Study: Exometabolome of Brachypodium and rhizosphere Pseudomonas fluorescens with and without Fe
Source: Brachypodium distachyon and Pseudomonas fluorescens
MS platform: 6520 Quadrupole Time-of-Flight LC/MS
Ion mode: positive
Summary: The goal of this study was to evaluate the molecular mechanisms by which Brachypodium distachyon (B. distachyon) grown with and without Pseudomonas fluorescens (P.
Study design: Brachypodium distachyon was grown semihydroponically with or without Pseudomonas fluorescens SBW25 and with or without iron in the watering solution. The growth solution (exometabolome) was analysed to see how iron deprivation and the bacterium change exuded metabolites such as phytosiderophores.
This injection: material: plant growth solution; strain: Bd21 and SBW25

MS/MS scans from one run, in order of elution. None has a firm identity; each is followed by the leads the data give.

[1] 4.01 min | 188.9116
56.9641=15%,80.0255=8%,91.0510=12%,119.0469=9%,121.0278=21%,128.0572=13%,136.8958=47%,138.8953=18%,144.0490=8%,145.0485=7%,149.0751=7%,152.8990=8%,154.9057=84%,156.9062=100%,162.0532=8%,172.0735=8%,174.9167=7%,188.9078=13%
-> Reads as inorganic or metal-containing ion.

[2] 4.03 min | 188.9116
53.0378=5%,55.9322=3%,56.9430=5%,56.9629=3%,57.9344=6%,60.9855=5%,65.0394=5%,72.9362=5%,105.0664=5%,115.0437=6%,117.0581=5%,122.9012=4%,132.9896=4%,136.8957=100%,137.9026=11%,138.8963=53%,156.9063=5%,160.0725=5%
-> Reads as inorganic or metal-containing ion.

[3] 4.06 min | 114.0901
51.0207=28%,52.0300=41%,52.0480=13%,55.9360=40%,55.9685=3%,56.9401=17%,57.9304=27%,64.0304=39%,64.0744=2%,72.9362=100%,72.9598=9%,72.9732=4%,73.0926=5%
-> Tentative composition C6H12NO+. This scan alone may not settle the call. Much of the strong signal is not assigned to this ion.

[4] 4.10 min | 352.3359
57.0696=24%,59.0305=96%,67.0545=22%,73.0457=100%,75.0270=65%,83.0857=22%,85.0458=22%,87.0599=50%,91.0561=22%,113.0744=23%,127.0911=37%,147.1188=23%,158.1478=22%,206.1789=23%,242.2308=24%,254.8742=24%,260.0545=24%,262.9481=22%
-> By mass alone: 83.0857 C6H11+, 67.0545 C5H7+, 57.0696 C4H9+. No formula scored well. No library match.

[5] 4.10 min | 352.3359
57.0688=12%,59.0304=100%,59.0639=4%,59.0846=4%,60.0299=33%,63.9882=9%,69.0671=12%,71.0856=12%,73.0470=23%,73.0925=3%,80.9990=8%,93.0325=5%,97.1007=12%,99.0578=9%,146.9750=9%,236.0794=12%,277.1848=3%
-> By mass alone: 97.1007 C7H13+, 71.0856 C5H11+, 57.0688 C4H9+. No formula scored well. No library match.

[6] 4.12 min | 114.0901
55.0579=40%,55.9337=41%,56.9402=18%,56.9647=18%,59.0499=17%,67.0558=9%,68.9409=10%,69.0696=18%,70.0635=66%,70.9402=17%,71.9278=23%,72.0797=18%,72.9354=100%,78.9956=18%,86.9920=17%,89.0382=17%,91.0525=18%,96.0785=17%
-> Likely formula C6H11NO ([M+H]+, ion C6H12NO+). Much of the strong signal is not assigned to this ion.

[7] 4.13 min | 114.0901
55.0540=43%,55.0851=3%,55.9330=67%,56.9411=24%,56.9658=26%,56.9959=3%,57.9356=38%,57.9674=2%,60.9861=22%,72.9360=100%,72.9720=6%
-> Reads as inorganic or metal-containing ion.

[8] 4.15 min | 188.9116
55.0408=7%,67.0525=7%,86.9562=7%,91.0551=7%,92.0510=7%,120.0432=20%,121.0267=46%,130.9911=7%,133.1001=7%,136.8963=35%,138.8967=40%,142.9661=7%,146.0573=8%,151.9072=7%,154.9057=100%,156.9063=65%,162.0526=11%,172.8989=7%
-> Reads as inorganic or metal-containing ion.

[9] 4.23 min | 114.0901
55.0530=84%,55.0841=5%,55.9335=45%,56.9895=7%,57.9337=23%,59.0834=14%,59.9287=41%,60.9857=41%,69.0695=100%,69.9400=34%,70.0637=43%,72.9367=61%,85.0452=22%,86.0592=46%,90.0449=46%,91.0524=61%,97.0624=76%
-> Likely formula C6H11NO ([M+H]+, ion C6H12NO+). Much of the strong signal is not assigned to this ion.

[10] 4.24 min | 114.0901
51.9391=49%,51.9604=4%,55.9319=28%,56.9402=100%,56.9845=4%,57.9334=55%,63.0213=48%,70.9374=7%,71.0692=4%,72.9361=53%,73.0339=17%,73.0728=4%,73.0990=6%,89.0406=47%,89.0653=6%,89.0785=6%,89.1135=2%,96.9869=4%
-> Tentative composition C6H12NO+. This scan alone may not settle the call. Much of the strong signal is not assigned to this ion.

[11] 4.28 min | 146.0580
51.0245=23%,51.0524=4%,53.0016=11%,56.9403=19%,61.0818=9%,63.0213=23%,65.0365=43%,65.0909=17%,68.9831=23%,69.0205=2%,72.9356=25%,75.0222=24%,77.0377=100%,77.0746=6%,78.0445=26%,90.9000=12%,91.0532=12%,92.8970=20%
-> Tentative composition C9H8NO+. This scan alone may not settle the call. Much of the strong signal is not assigned to this ion.

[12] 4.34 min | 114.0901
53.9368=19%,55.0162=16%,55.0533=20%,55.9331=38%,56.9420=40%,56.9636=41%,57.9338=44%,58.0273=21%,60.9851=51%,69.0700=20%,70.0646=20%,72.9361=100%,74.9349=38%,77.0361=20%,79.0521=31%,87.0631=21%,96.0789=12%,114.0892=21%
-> Tentative composition C6H12NO+. This scan alone may not settle the call. Much of the strong signal is not assigned to this ion.

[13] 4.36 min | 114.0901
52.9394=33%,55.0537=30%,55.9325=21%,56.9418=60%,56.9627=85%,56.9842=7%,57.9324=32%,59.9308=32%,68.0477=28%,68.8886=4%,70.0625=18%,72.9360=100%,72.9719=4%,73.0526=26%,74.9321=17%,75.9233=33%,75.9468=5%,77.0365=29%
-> Tentative composition C6H12NO+. Much of the strong signal is not assigned to this ion.

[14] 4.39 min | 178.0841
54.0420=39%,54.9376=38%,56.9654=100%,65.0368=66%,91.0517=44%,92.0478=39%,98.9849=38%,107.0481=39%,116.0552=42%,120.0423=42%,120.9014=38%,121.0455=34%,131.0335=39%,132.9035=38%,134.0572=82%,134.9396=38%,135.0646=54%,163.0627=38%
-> Tentative composition C10H12NO2+. This scan alone may not settle the call. Much of the strong signal is not assigned to this ion.

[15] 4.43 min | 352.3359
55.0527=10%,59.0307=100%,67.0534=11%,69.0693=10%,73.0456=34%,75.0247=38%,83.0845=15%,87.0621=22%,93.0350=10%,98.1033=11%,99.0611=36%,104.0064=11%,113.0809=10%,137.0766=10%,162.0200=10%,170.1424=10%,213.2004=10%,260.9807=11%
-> By mass alone: 113.0809 C4H9N4+, 83.0845 C6H11+, 69.0693 C5H9+, 67.0534 C5H7+, 55.0527 C4H7+. No formula scored well. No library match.

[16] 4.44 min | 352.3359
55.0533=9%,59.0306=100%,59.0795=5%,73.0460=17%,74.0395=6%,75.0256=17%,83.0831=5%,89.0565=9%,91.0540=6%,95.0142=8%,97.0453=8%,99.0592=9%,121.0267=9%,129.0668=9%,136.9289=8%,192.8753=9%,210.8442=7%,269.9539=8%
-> By mass alone: 91.0540 C7H7+, 55.0533 C4H7+. No formula scored well. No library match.

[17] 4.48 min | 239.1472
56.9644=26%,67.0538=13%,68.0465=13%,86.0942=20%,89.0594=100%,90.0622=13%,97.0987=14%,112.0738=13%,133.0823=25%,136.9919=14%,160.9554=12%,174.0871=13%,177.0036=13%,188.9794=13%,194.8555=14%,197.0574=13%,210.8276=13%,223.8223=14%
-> Tentatively pentaethylene glycol, OCCOCCOCCOCCOCCO or a related isomer (C10H22O6, [M+H]+). Much of the strong signal is not assigned to this ion.

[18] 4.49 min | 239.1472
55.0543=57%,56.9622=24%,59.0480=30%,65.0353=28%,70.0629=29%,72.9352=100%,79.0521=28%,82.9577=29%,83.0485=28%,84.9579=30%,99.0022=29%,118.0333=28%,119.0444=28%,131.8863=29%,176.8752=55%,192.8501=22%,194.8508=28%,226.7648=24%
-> By mass alone: 59.0480 C3H7O+, 55.0543 C4H7+. No formula scored well. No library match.

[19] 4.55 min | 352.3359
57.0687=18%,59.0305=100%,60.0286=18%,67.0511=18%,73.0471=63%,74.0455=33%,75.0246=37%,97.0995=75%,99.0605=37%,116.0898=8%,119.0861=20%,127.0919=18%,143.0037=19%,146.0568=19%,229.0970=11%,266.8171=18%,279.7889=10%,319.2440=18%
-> By mass alone: 97.0995 C7H13+, 57.0687 C4H9+. No formula scored well. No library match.

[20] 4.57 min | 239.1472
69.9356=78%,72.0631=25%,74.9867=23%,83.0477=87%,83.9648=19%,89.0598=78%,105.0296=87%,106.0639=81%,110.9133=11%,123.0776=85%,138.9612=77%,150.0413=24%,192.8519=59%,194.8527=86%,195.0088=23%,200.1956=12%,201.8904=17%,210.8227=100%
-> By mass alone: 106.0639 C7H8N+, 89.0598 C4H9O2+. Commonly read as 89.0598 (polyethylene glycol unit), though other structures fit. No formula scored well. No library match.

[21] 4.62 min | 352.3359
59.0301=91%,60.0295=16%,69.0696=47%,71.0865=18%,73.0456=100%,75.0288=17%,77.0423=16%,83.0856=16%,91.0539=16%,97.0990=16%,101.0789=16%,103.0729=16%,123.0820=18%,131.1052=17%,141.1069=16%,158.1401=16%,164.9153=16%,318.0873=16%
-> By mass alone: 91.0539 C7H7+, 83.0856 C6H11+, 69.0696 C5H9+. Commonly read as 91.0539 (benzyl or tropylium), though other structures fit. No formula scored well. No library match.

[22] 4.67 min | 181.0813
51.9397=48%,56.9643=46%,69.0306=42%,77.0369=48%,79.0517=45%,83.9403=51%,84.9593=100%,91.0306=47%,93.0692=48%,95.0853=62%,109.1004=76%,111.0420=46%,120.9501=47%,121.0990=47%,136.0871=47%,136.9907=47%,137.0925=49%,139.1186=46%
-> Neutral losses: CO2 to 137.0925. By mass alone: 109.1004 C8H13+, 95.0853 C7H11+. No formula scored well. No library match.

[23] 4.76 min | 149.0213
60.9845=9%,65.0373=100% C5H5+ loss of C3O3,67.0202=9%,75.0254=10%,88.0124=10%,90.9016=7%,92.8999=9%,93.0365=10%,94.0628=10%,99.0044=10%,106.0342=7%,115.0014=7%,120.0786=9%,121.0260=29%,121.0865=10%,134.0081=9%,135.0292=17%,149.0200=9%
-> Tentative composition C8H5O3+.

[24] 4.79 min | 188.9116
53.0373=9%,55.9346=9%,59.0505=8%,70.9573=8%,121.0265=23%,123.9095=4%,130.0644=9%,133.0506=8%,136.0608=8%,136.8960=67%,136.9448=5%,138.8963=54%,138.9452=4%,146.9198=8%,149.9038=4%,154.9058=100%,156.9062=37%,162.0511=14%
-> Reads as inorganic or metal-containing ion.

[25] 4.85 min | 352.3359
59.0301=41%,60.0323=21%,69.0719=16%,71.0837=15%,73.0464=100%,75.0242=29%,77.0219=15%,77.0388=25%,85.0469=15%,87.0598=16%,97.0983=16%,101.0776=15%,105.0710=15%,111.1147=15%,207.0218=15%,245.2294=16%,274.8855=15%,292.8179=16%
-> By mass alone: 77.0388 C6H5+, 77.0219 C2H5O3+. No formula scored well. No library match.
